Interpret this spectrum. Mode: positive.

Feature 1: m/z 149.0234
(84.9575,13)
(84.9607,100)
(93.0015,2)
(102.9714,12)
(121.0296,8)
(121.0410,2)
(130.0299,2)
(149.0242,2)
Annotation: Likely inorganic or metal-containing ion. This scan alone may not settle the call. (p = 0.78). tR 4.0 min.

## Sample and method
Mass spectrometer: Thermo Fusion
Run type: standard
Material: metabolite standards
Title: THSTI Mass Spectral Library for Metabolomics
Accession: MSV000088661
